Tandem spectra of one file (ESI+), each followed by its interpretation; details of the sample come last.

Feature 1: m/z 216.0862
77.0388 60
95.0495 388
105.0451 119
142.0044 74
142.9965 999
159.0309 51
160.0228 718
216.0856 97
Losses from the precursor: C4H8 to 160.0228. By mass alone: 105.0451 C6H5N2+, 95.0495 C6H7O+, 77.0388 C6H5+. Elutes at 2 s.

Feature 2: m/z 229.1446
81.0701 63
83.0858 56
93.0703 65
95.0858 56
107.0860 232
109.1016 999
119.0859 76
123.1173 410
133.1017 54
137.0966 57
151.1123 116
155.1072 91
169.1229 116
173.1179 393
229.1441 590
C12H21O4+; most likely C12H20O4 as [M+H]+. No structure assigned. Elutes at 27 s.
Peaks: 81.0701: C6H9+ loss of C6H12O4; 83.0858: C6H11+ loss of C6H10O4; 93.0703: C7H9+ loss of C5H12O4; 95.0858: C7H11+ loss of C5H10O4; 107.0860: C8H11+ loss of C4H10O4; 109.1016: C8H13+ loss of C4H8O4; 119.0859: C9H11+ loss of C3H10O4; 123.1173: C9H15+ loss of C3H6O4; 133.1017: C10H13+ loss of C2H8O4; 137.0966: C9H13O+ loss of C3H8O3; 151.1123: C10H15O+ loss of C2H6O3; 155.1072: C9H15O2+ loss of C3H6O2; 169.1229: C10H17O2+ loss of C2H4O2; 173.1179: C9H17O3+ loss of C3H4O; 229.1441: C12H21O4+ (precursor)

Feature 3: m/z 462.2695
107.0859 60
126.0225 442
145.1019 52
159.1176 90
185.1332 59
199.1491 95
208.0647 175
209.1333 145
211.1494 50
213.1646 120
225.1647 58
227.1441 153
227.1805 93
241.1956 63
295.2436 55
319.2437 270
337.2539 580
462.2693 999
Tentative composition C26H40NO4S+. Elutes at 28 s.
Peaks: 107.0859: C8H11+; 126.0225: C2H8NO3S+; 145.1019: C11H13+; 159.1176: C12H15+; 185.1332: C14H17+; 199.1491: C15H19+; 208.0647: C7H14NO4S+; 209.1333: C16H17+; 211.1494: C16H19+; 213.1646: C16H21+; 225.1647: C17H21+; 227.1441: C16H19O+; 227.1805: C17H23+; 241.1956: C18H25+; 295.2436: C22H31+ loss of C4H9NO4S; 319.2437: C24H31+ loss of C2H9NO4S; 337.2539: C24H33O+ loss of C2H7NO3S; 462.2693: C26H40NO4S+ (precursor)

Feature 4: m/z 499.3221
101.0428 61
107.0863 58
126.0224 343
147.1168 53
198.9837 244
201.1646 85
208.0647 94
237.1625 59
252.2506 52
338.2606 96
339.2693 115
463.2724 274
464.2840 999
C26H47N2O5S+; most likely C26H43NO5S as [M+NH4]+. No structure assigned. Elutes at 29 s.
Ranked candidates: CC(CCC(=O)NCCS(=O)(=O)O)C1CCC2C3CCC4CC(=O)CCC4(C)C3CCC12C as [M+NH4]+ (in silico) 12%; CC(CCC(=O)NCCS(=O)(=O)O)C1CCC2C3C(O)CC4CC=CCC4(C)C3CCC12C as [M+NH4]+ (in silico) 4%; CC(CCC(=O)NCCS(=O)(=O)O)C1CCC2C3C(N)CC4CC(O)CCC4(C)C3CCC12C as [M+H]+ 3%; not listed 81%
Peaks: 101.0428: C5H9S+; 107.0863: C8H11+; 126.0224: C2H8NO3S+; 147.1168: C11H15+; 201.1646: C15H21+; 208.0647: C7H14NO4S+; 339.2693: C24H35O+ loss of C2H12N2O4S; 464.2840: C26H42NO4S+ loss of H2O + NH3

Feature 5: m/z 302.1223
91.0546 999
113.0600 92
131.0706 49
Candidate ion formulas, none certain: C17H20NO2S+ (84% of fragment height); C11H21NNaO7+ (95% of fragment height). If right, neutral C17H19NO2S, [M+H]+. Assuming C17H20NO2S+: fragment formulas: 113.0600 C6H9O2+, 91.0546 C7H7+. Elutes at 42 s.

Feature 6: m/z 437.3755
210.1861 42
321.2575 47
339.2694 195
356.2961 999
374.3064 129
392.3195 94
C26H49N2O3+; most likely C26H45NO3 as [M+NH4]+. No structure assigned. Elutes at 43 s.
Peaks: 210.1861: C13H24NO+; 356.2961: C24H38NO+ loss of C2H11NO2; 374.3064: C24H40NO2+ loss of C2H9NO

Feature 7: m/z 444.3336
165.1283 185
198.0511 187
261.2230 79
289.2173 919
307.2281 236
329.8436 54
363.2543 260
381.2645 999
Candidate ion formulas, none certain: C24H46NO6+ (45% of fragment height). Assuming C24H46NO6+: main product ions: 381.2645 C22H37O5+, 363.2543 C22H35O4+, 165.1283 C11H17O+. Elutes at 44 s.

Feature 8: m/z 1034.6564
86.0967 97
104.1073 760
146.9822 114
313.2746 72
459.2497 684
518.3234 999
By mass alone: 104.1073 C5H14NO+, 86.0967 C5H12N+. Possible markers: 104.1073 (choline). Elutes at 91 s.

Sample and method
Sample origin: Homo sapiens
MS platform: Thermo Q Exactive Plus Orbitrap
Study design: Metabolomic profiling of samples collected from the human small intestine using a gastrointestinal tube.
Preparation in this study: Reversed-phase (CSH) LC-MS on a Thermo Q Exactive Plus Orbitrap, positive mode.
Project: ST001794 GI tube dataset CSHpos
Keywords: small intestine
Repository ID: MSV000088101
